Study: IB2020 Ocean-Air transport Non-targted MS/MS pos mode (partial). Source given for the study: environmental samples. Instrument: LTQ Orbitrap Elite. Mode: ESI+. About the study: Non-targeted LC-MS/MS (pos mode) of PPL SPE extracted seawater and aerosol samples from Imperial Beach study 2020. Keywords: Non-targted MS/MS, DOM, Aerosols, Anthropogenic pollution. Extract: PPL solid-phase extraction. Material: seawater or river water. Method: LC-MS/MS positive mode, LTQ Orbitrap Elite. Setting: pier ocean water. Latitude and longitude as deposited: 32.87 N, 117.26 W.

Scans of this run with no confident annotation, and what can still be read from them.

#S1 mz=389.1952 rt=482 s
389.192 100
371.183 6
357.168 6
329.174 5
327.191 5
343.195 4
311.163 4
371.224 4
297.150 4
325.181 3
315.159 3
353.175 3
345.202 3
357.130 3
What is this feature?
Tentative composition C22H29O6+.
Peaks:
  389.192 C22H29O6+ (precursor)
  357.168 C21H25O5+ (CH4O lost)
  329.174 C20H25O4+ (C2H4O2 lost)
  315.159 C19H23O4+ (C3H6O2 lost)
  311.163 C20H23O3+ (C2H6O3 lost)

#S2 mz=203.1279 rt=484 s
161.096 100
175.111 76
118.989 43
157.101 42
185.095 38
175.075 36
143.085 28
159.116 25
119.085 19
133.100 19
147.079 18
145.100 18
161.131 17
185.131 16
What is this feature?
Tentative composition C10H19O4+. May be an in-source fragment.

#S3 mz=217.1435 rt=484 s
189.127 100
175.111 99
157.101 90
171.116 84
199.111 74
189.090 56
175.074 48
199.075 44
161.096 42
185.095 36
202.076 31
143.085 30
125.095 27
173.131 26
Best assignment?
Tentative composition C11H21O4+. A better scan would help confirm this.

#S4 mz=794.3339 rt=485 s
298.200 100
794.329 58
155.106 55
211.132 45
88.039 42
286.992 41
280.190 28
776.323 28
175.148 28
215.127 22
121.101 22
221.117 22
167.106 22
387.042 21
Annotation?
By mass alone: 167.106 C10H15O2+, 155.106 C9H15O2+, 121.101 C9H13+, 88.039 C3H6NO2+. No confident formula. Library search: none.

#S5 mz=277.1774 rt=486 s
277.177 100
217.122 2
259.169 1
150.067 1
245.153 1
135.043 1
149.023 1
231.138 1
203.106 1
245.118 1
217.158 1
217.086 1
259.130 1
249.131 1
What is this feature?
Composition C15H26NaO3+; not identified further. Another ion of the same compound would help confirm this.

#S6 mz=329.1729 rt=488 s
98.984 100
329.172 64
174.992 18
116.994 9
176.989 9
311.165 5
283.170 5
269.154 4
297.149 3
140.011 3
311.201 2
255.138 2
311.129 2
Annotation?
Candidate ion formulas, none certain: C13H30O7P+, score 0.13. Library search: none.

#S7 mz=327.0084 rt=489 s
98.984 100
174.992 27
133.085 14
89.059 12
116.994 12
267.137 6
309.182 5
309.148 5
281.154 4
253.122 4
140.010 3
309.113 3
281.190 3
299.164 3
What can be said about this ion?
C9H19Cl3O4P+; most likely C9H18Cl3O4P as [M+H]+. No structure assigned. Likely class: Organic phosphoric acids and derivatives. A better scan would help confirm this.
Chance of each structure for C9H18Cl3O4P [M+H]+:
  Tris(1-chloro-2-propyl)phosphate, CC(CCl)OP(=O)(OC(C)CCl)OC(C)CCl 0.34
  Tris(2-chloropropyl) phosphate, CC(Cl)COP(=O)(OCC(C)Cl)OCC(C)Cl 0.09
  something else 0.57

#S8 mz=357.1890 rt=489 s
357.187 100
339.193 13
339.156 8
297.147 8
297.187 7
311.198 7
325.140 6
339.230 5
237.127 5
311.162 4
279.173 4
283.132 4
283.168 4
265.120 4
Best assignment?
No confident formula. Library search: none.

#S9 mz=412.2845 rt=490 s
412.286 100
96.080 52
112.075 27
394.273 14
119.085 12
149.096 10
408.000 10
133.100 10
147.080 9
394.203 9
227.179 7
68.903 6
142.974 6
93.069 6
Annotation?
Mass differences fit H2O to 394.273. Candidate ion formulas, none certain: C26H38NO3+, score 0.95. Assuming C26H38NO3+: fragment formulas: 394.273 C26H36NO2+, 227.179 C17H23+, 149.096 C10H13O+, 147.080 C10H11O+, 133.100 C10H13+, 119.085 C9H11+, 112.075 C6H10NO+, 96.080 C6H10N+, 93.069 C7H9+. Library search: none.

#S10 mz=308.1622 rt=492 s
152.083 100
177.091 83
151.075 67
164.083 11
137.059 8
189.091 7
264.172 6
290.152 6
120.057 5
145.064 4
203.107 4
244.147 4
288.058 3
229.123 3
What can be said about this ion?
By mass alone: 151.075 C9H11O2+, 137.059 C8H9O2+. Candidate ion formulas, none certain: C13H27NO5P+, score 0.17. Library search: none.

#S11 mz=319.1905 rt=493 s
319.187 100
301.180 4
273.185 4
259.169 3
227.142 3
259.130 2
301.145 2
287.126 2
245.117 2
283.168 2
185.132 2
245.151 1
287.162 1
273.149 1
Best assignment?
Mass differences fit CH4O to 287.162, 2 H2O to 283.168, CH2O2 to 273.185, C2H4O2 to 259.169. No confident formula. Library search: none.

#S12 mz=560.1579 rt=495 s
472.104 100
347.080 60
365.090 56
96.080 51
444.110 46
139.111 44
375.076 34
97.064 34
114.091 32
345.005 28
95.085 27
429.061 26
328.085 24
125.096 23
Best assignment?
By mass alone: 139.111 C9H15O+, 125.096 C8H13O+, 114.091 C6H12NO+, 97.064 C6H9O+, 96.080 C6H10N+, 95.085 C7H11+. No confident formula. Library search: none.

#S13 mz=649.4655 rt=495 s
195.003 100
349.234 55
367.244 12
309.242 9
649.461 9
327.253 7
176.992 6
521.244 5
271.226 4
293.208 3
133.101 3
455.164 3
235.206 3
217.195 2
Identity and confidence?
Tentative composition C36H66NaO8+. Another ion of the same compound would help confirm this. Much of the strong signal is not assigned to this ion.

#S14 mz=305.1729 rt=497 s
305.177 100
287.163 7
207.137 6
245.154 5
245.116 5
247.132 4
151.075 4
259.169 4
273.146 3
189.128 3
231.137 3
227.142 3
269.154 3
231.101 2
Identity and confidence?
Mass differences fit CH4O to 273.146. By mass alone: 151.075 C9H11O2+. No confident formula. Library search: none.

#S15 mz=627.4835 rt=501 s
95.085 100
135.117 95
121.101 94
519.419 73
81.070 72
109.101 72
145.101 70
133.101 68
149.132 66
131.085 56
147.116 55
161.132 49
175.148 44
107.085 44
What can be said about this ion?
C36H67O8+; most likely C36H66O8 as [M+H]+. No structure assigned.
Peaks:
  175.148 C13H19+
  161.132 C12H17+
  149.132 C11H17+
  147.116 C11H15+
  145.101 C11H13+
  135.117 C10H15+
  133.101 C10H13+
  131.085 C10H11+
  121.101 C9H13+
  109.101 C8H13+
  107.085 C8H11+
  95.085 C7H11+
  81.070 C6H9+

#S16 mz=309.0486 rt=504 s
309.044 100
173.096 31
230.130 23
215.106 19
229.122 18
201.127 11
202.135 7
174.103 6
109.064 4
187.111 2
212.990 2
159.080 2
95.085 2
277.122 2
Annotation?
Candidate ion formulas, none certain: C15H18BrO2+, score 0.85. Assuming C15H18BrO2+: main product ions: 229.122 C15H17O2+, 215.106 C14H15O2+, 212.990 C9H10BrO+, 201.127 C14H17O+, 187.111 C13H15O+, 173.096 C12H13O+, 159.080 C11H11O+, 109.064 C7H9O+, 95.085 C7H11+. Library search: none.

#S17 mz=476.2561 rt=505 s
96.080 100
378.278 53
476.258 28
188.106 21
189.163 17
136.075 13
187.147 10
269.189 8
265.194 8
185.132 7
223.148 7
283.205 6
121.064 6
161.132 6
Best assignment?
Mass differences fit H3PO4 to 378.278. By mass alone: 161.132 C12H17+, 136.075 C8H10NO+, 121.064 C8H9O+, 96.080 C6H10N+. Candidate ion formulas, none certain: C26H39NO5P+, score 0.34. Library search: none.

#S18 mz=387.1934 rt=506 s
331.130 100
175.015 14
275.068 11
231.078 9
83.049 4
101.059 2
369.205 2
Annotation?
Tentative composition C21H32KO4+. Another ion of the same compound would help confirm this.
Peaks:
  331.130 C17H24KO4+ (C4H8 lost)
  275.068 C13H16KO4+ (C8H16 lost)
  231.078 C12H16KO2+ (C9H16O2 lost)
  175.015 C8H8KO2+

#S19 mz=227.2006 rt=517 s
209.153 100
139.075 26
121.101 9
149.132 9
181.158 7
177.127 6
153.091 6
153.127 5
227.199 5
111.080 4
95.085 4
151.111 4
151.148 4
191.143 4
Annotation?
C14H27O2+; most likely C14H26O2 as [M+H]+. No structure assigned. Much of the strong signal is not assigned to this ion.

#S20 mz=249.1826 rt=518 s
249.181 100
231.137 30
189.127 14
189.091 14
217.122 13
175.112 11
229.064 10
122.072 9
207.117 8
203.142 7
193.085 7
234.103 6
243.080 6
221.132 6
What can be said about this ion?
Composition C14H26NaO2+; not identified further. Another ion of the same compound would help confirm this.

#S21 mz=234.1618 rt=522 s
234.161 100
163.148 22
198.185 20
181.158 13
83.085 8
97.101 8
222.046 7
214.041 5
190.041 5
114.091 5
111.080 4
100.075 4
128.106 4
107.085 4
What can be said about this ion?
Tentative composition C12H25ClNO+.
Peaks:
  234.161 C12H25ClNO+ (precursor)
  198.185 C12H24NO+ (HCl lost)
  128.106 C7H14NO+ (C5H11Cl lost)
  114.091 C6H12NO+ (C6H13Cl lost)
  111.080 C7H11O+ (C5H14ClN lost)
  107.085 C8H11+ (C4H14ClNO lost)
  100.075 C5H10NO+ (C7H15Cl lost)
  97.101 C7H13+ (C5H12ClNO lost)
  83.085 C6H11+ (C6H14ClNO lost)

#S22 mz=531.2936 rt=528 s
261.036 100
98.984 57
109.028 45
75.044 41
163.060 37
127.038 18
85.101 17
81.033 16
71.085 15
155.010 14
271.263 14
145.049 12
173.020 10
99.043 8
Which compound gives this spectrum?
Likely the lipid LPI O-14:0 (C23H47O11P, [M+H]+).
Peaks:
  271.263 C17H35O2+
  261.036 C6H14O9P+
  173.020 C3H10O6P+
  163.060 C6H11O5+
  155.010 C3H8O5P+
  145.049 C6H9O4+
  127.038 C6H7O3+
  109.028 C6H5O2+
  99.043 C5H7O2+
  98.984 H4O4P+
  85.101 C6H13+
  81.033 C5H5O+
  75.044 C3H7O2+
  71.085 C5H11+

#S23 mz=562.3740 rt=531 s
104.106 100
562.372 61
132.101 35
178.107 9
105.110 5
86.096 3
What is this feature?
Tentatively LDGCC 22:6, CCC=CCC=CCC=CCC=CCC=CCC=CCCC(=O)OCC(O)COC(OCC[N+](C)(C)C)C(=O)[O-] or a related isomer (C32H51NO7, [M+H]+).
Chance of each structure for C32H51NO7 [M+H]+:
  LDGCC 22:6, CCC=CCC=CCC=CCC=CCC=CCC=CCCC(=O)OCC(O)COC(OCC[N+](C)(C)C)C(=O)[O-] 0.66
  CCC=CCC=CCC=CCC=CCC=CCC=CCCC(=O)OC(CO)COC(OCC[N+](C)(C)C)C(=O)[O-] (in silico) 0.03
  something else 0.31
Peaks:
  562.372 C32H52NO7+ (precursor)
  178.107 C7H16NO4+
  132.101 C6H14NO2+
  104.106 C5H14NO+

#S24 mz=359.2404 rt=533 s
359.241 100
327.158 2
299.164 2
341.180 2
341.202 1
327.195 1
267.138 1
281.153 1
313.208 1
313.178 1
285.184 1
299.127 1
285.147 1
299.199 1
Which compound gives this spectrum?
Composition C17H36NaO6+; not identified further. Another ion of the same compound would help confirm this.

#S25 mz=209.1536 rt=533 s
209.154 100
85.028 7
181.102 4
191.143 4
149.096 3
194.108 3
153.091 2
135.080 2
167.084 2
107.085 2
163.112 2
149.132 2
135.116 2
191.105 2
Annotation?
Mass differences fit H2O to 191.143, C2H6O to 163.112, C4H8 to 153.091, C2H4O2 to 149.132. By mass alone: 163.112 C11H15O+, 153.091 C9H13O2+, 149.096 C10H13O+, 135.116 C10H15+, 135.080 C9H11O+, 107.085 C8H11+, 85.028 C4H5O2+. No confident formula. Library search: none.

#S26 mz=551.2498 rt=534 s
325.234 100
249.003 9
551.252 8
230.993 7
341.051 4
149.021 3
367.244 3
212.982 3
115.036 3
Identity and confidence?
Likely the lipid SQMG 14:0 (C23H44O11S, [M+Na]+).
Peaks:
  551.252 C23H44NaO11S+ (precursor)
  341.051 C9H18NaO10S+
  325.234 C17H34NaO4+
  249.003 C6H10NaO7S+
  230.993 C6H8NaO6S+

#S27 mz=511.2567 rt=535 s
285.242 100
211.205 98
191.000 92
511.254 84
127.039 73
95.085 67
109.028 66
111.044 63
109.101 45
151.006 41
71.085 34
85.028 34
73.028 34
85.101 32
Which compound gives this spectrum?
Tentatively the lipid SQMG 14:0 (C23H44O11S, [M+H-H2O]+).
Peaks:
  511.254 C23H43O10S+ (precursor)
  285.242 C17H33O3+
  211.205 C14H27O+
  191.000 C6H7O5S+
  151.006 C4H7O4S+
  127.039 C6H7O3+
  111.044 C6H7O2+
  109.101 C8H13+
  109.028 C6H5O2+
  95.085 C7H11+
  85.101 C6H13+
  85.028 C4H5O2+
  73.028 C3H5O2+
  71.085 C5H11+

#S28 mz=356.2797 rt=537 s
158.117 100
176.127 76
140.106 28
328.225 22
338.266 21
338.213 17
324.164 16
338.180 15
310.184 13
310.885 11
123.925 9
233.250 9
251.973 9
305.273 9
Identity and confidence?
Composition C20H38NO4+; not identified further. A better scan would help confirm this.
Peaks:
  176.127 C8H18NO3+ (C12H20O lost)
  158.117 C8H16NO2+ (C12H22O2 lost)
  140.106 C8H14NO+

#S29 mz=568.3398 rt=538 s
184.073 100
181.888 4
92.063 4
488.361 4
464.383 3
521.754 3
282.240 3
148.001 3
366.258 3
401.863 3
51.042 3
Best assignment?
Tentatively the lipid LPC 22:6 (C30H50NO7P, [M+H]+).
Peaks:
  184.073 C5H15NO4P+
